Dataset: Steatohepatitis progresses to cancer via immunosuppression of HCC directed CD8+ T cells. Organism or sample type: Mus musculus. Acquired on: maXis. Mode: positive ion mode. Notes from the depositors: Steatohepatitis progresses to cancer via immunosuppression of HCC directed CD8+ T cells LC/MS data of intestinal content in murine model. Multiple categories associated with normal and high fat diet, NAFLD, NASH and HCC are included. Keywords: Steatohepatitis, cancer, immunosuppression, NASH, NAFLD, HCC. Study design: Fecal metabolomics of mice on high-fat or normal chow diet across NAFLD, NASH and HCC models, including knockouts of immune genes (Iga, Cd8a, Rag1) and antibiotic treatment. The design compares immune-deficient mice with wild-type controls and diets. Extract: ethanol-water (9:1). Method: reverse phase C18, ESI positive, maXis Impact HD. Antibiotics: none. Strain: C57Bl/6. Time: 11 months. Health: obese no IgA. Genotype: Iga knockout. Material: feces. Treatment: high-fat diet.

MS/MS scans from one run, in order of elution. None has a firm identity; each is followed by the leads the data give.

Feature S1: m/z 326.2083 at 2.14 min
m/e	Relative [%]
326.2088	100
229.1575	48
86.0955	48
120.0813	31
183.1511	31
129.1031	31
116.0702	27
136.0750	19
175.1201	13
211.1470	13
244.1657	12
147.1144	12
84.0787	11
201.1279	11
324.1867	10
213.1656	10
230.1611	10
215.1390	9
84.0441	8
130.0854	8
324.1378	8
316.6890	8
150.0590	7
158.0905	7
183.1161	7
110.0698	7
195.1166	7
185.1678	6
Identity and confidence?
Best ion formula, uncertain: C16H28N3O4+.
Peaks:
- 84.0441 C4H6NO+
- 86.0955 C5H12N+
- 110.0698 C5H8N3+
- 116.0702 C5H10NO2+
- 120.0813 C8H10N+
- 129.1031 C6H13N2O+
- 130.0854 C6H12NO2+
- 136.0750 C8H10NO+
- 147.1144 C6H15N2O2+
- 183.1161 C14H15+
- 183.1511 C10H19N2O+
- 195.1166 C15H15+
- 201.1279 C14H17O+
- 215.1390 C10H19N2O3+
- 244.1657 C11H22N3O3+ (C5H6O lost)
- 326.2088 C16H28N3O4+ precursor

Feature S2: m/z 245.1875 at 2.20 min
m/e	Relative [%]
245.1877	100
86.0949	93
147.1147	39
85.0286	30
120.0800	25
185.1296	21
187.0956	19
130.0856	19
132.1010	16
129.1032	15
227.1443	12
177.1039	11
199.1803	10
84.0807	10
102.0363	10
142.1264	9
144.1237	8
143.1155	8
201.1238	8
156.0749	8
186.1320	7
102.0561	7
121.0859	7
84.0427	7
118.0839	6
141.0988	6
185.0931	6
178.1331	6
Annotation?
C12H25N2O3+; most likely C12H24N2O3 as [M+H]+. No structure assigned.

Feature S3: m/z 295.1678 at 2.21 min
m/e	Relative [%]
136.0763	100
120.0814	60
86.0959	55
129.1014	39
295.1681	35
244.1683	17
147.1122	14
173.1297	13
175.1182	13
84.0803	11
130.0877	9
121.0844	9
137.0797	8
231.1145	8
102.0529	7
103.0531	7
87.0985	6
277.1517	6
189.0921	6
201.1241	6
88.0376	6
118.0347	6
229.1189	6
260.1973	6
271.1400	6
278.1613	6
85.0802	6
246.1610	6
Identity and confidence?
[M+H]+ of C15H22N2O4; a weak lead is H-Tyr-Leu-OH, CC(C)CC(NC(=O)C(N)Cc1ccc(O)cc1)C(=O)O or something close to it. Class: Carboxylic acids and derivatives.
Peaks:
- 84.0803 C5H10N+
- 86.0959 C5H12N+
- 103.0531 C8H7+
- 120.0814 C8H10N+
- 129.1014 C6H13N2O+
- 130.0877 C6H12NO2+
- 136.0763 C8H10NO+
- 147.1122 C6H15N2O2+
- 173.1297 C8H17N2O2+
- 189.0921 C12H13O2+
- 201.1241 C9H17N2O3+ (C6H6O lost)
- 229.1189 C10H17N2O4+ (C5H6 lost)
- 231.1145 C13H15N2O2+ (C2H8O2 lost)
- 295.1681 C15H23N2O4+ precursor

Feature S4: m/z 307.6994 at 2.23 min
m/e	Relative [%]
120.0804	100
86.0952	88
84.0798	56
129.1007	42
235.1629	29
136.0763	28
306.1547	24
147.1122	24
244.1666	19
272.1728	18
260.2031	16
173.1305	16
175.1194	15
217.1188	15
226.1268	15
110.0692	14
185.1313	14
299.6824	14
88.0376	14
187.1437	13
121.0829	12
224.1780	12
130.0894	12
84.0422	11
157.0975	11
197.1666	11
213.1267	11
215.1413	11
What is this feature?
Fragments with one fitting formula: 86.0952 C5H12N+, 84.0798 C5H10N+. Possible markers: 86.0952 (leucine or isoleucine immonium), 84.0798 (lysine or pipecolate immonium).

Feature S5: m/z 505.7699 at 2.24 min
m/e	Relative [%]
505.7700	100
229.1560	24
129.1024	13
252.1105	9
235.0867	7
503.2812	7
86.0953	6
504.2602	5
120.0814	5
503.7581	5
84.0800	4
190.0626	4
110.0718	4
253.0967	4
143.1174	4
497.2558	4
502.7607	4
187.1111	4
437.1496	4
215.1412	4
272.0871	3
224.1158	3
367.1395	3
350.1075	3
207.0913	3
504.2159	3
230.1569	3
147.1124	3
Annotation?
Fragments with one fitting formula: 120.0814 C8H10N+, 86.0953 C5H12N+, 84.0800 C5H10N+. Possible markers: 120.0814 (phenylalanine immonium), 86.0953 (leucine or isoleucine immonium), 84.0800 (lysine or pipecolate immonium).

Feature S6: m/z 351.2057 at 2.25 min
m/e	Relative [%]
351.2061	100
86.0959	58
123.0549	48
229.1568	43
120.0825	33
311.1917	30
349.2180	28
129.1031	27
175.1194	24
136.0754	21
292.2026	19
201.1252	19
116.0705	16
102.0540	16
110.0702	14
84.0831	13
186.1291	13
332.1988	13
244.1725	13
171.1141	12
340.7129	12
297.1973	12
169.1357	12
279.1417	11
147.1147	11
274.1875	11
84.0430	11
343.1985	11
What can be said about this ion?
C17H27N4O4+; most likely C17H26N4O4 as [M+H]+. No structure assigned. Class: Carboxylic acids and derivatives. A better scan would help confirm this.
Peaks:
- 86.0959 C5H12N+
- 102.0540 C4H8NO2+
- 110.0702 C5H8N3+
- 116.0705 C5H10NO2+
- 123.0549 C6H7N2O+
- 129.1031 C6H13N2O+
- 136.0754 C8H10NO+
- 171.1141 C8H15N2O2+
- 175.1194 C6H15N4O2+
- 186.1291 C13H16N+
- 201.1252 C9H17N2O3+
- 292.2026 C16H26N3O2+ (CHNO2 lost)
- 351.2061 C17H27N4O4+ precursor

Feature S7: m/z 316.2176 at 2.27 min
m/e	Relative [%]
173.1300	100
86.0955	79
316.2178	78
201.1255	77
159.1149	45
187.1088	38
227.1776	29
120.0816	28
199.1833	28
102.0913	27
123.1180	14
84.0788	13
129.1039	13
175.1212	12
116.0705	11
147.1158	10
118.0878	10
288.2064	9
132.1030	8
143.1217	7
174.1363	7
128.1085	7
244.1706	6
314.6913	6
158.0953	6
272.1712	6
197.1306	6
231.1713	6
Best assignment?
Fragments with one fitting formula: 129.1039 C6H13N2O+, 128.1085 C7H14NO+, 123.1180 C9H15+, 116.0705 C5H10NO2+, 86.0955 C5H12N+. Possible markers: 86.0955 (leucine or isoleucine immonium).

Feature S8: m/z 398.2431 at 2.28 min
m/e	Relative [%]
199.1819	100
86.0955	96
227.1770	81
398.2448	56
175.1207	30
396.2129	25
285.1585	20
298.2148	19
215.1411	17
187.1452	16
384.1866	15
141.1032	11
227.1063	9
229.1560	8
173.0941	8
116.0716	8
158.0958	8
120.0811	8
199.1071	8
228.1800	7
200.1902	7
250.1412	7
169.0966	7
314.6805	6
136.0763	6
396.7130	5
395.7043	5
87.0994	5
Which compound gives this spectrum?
Fragments with one fitting formula: 120.0811 C8H10N+, 116.0716 C5H10NO2+, 86.0955 C5H12N+. Possible markers: 86.0955 (leucine or isoleucine immonium).

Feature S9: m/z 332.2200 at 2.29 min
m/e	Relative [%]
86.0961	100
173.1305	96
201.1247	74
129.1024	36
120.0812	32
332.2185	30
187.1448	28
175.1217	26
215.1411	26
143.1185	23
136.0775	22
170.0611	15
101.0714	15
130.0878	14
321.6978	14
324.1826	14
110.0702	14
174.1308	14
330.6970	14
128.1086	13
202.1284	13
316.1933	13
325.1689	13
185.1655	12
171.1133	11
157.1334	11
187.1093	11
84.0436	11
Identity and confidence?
C15H30N3O5+; most likely C15H29N3O5 as [M+H]+. No structure assigned. A better scan would help confirm this.
Peaks:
- 84.0436 C4H6NO+
- 86.0961 C5H12N+
- 101.0714 C4H9N2O+
- 110.0702 C5H8N3+
- 120.0812 C8H10N+
- 128.1086 C7H14NO+
- 129.1024 C6H13N2O+
- 130.0878 C6H12NO2+
- 143.1185 C7H15N2O+
- 157.1334 C8H17N2O+
- 170.0611 C11H8NO+
- 171.1133 C8H15N2O2+
- 175.1217 C11H15N2+
- 185.1655 C10H21N2O+
- 187.1093 C8H15N2O3+
- 187.1448 C9H19N2O2+
- 201.1247 C9H17N2O3+
- 332.2185 C15H30N3O5+ precursor

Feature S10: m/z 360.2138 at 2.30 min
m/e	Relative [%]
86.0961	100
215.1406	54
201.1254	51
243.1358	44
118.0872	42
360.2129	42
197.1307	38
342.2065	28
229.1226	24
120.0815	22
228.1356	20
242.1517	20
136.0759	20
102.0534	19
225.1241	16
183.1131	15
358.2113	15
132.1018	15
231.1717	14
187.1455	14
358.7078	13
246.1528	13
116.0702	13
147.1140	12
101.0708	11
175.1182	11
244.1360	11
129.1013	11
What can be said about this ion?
C16H30N3O6+; most likely C16H29N3O6 as [M+H]+. No structure assigned.
Peaks:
- 86.0961 C5H12N+
- 101.0708 C4H9N2O+
- 102.0534 C4H8NO2+
- 116.0702 C5H10NO2+
- 118.0872 C5H12NO2+
- 120.0815 C8H10N+
- 129.1013 C6H13N2O+
- 132.1018 C6H14NO2+
- 136.0759 C8H10NO+
- 147.1140 C6H15N2O2+
- 183.1131 C9H15N2O2+
- 187.1455 C9H19N2O2+
- 197.1307 C15H17+
- 201.1254 C9H17N2O3+
- 215.1406 C10H19N2O3+
- 225.1241 C11H17N2O3+
- 228.1356 C10H18N3O3+
- 229.1226 C15H17O2+
- 231.1717 C11H23N2O3+
- 243.1358 C11H19N2O4+

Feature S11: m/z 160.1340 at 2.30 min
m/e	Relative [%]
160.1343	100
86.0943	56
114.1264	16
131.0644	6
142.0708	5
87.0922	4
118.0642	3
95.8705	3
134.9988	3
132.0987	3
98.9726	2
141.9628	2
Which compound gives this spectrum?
Ion formula C8H18NO2+; adduct and structure open. A better scan would help confirm this.

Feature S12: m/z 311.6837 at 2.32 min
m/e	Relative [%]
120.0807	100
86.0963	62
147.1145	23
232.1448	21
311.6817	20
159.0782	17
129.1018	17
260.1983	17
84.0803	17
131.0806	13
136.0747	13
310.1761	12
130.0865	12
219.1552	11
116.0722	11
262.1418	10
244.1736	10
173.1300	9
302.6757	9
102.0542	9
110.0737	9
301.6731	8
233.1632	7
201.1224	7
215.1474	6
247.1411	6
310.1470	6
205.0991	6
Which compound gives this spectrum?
Fragments with one fitting formula: 102.0542 C4H8NO2+, 86.0963 C5H12N+, 84.0803 C5H10N+. Possible markers: 86.0963 (leucine or isoleucine immonium), 84.0803 (lysine or pipecolate immonium).

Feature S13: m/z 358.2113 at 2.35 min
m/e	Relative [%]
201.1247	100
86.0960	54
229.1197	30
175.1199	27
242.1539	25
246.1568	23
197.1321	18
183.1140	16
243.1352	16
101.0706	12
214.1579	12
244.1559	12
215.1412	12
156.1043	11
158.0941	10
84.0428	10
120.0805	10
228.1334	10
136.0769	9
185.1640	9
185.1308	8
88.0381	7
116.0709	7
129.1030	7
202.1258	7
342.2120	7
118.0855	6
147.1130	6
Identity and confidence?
Fragments with one fitting formula: 118.0855 C5H12NO2+, 116.0709 C5H10NO2+, 101.0706 C4H9N2O+, 88.0381 C3H6NO2+, 86.0960 C5H12N+. Possible markers: 86.0960 (leucine or isoleucine immonium). Candidate ion formulas, none certain: C20H28N3O3+ (87% of fragment height); C18H29N3NaO3+ (96% of fragment height).

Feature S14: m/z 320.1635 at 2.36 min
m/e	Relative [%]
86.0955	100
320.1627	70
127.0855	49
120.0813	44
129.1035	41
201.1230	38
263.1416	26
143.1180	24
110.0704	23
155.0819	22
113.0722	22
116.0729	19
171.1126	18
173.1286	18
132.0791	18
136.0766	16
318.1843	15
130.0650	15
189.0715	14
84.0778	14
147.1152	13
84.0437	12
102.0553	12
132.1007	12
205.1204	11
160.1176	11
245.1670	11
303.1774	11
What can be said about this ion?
C16H22N3O4+; most likely C16H21N3O4 as [M+H]+. No structure assigned. A better scan would help confirm this.
Candidates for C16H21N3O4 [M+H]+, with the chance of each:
- Gly-Phe-Pro, NCC(=O)NC(Cc1ccccc1)C(=O)N1CCCC1C(=O)O: 7%
- Gly-Pro-Phe, NCC(=O)N1CCCC1C(=O)NC(Cc1ccccc1)C(=O)O: 7%
- not listed: 86%
Peaks:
- 84.0437 C4H6NO+
- 86.0955 C5H12N+
- 102.0553 C4H8NO2+
- 110.0704 C5H8N3+
- 113.0722 C5H9N2O+
- 120.0813 C8H10N+
- 127.0855 C6H11N2O+
- 129.1035 C6H13N2O+
- 130.0650 C9H8N+
- 132.1007 C6H14NO2+
- 136.0766 C8H10NO+
- 143.1180 C7H15N2O+
- 155.0819 C7H11N2O2+
- 171.1126 C8H15N2O2+
- 173.1286 C8H17N2O2+
- 189.0715 C15H9+
- 201.1230 C9H17N2O3+
- 245.1670 C15H21N2O+ (CHNO3 lost)
- 263.1416 C14H19N2O3+ (C2H3NO lost)
- 320.1627 C16H22N3O4+ precursor

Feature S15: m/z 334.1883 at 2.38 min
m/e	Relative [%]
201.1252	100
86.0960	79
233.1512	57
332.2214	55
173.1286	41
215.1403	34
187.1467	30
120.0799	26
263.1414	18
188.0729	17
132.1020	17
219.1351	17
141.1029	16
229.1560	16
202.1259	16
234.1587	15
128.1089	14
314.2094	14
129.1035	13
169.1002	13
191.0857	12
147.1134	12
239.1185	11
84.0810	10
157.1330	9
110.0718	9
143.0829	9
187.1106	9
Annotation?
Fragments with one fitting formula: 129.1035 C6H13N2O+, 86.0960 C5H12N+, 84.0810 C5H10N+. Possible markers: 86.0960 (leucine or isoleucine immonium).

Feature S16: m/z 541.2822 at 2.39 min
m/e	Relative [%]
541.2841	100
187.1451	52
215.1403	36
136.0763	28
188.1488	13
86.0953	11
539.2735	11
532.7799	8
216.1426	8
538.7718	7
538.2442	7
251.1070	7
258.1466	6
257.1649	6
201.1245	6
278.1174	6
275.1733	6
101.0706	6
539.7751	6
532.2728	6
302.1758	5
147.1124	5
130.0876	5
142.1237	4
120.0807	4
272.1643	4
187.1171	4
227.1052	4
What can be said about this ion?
Fragments with one fitting formula: 130.0876 C6H12NO2+, 101.0706 C4H9N2O+, 86.0953 C5H12N+. Possible markers: 86.0953 (leucine or isoleucine immonium).

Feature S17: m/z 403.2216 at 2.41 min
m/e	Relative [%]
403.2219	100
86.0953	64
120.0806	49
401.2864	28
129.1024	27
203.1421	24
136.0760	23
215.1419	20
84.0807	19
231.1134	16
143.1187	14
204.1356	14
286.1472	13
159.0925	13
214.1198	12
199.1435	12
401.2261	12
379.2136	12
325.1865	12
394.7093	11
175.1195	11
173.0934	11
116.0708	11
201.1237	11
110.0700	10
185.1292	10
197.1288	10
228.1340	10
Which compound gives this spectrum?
Fragments with one fitting formula: 116.0708 C5H10NO2+, 86.0953 C5H12N+, 84.0807 C5H10N+. Possible markers: 86.0953 (leucine or isoleucine immonium), 84.0807 (lysine or pipecolate immonium).

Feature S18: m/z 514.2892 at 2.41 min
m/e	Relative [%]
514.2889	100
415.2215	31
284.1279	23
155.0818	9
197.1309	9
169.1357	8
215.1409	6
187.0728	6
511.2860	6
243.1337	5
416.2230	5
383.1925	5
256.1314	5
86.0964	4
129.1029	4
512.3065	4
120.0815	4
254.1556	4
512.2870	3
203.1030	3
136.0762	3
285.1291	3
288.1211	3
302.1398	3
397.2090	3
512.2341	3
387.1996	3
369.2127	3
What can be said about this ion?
C23H40N5O8+; most likely C23H39N5O8 as [M+H]+. No structure assigned. A better scan would help confirm this.
Peaks:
- 86.0964 C5H12N+
- 120.0815 C8H10N+
- 129.1029 C6H13N2O+
- 136.0762 C8H10NO+
- 155.0818 C7H11N2O2+
- 187.0728 C7H11N2O4+
- 197.1309 C15H17+
- 203.1030 C8H15N2O4+
- 215.1409 C10H19N2O3+
- 243.1337 C11H19N2O4+
- 254.1556 C17H20NO+
- 288.1211 C11H18N3O6+
- 369.2127 C17H29N4O5+
- 383.1925 C17H27N4O6+
- 397.2090 C18H29N4O6+
- 514.2889 C23H40N5O8+ precursor

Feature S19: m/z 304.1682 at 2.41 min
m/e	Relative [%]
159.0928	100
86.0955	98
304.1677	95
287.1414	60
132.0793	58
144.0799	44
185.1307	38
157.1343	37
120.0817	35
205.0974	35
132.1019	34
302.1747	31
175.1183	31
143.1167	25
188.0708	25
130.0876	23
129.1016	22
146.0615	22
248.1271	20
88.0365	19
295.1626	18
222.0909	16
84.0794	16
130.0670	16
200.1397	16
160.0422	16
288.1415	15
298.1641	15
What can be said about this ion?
[M+H]+ of C16H21N3O3; probably Val-trp, CC(C)C(N)C(=O)NC(Cc1c[nH]c2ccccc12)C(=O)O or a near isomer. Class: Carboxylic acids and derivatives.
Candidates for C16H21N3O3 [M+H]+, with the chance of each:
- tryptophylvaline, CC(C)C(NC(=O)C(N)Cc1c[nH]c2ccccc12)C(=O)O: 11%
- Val-trp, CC(C)C(N)C(=O)NC(Cc1c[nH]c2ccccc12)C(=O)O: 10%
- not listed: 79%
Peaks:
- 84.0794 C5H10N+
- 86.0955 C5H12N+
- 120.0817 C8H10N+
- 129.1016 C6H13N2O+
- 130.0876 C6H12NO2+
- 132.0793 C9H10N+
- 132.1019 C6H14NO2+
- 143.1167 C7H15N2O+
- 144.0799 C10H10N+
- 146.0615 C9H8NO+
- 157.1343 C8H17N2O+
- 159.0928 C10H11N2+
- 188.0708 C11H10NO2+
- 200.1397 C9H18N3O2+
- 205.0974 C11H13N2O2+ (C5H9NO lost)
- 222.0909 C15H12NO+ (CH10N2O2 lost)
- 248.1271 C14H18NO3+ (C2H4N2 lost)
- 287.1414 C16H19N2O3+ (NH3 lost)
- 304.1677 C16H22N3O3+ precursor
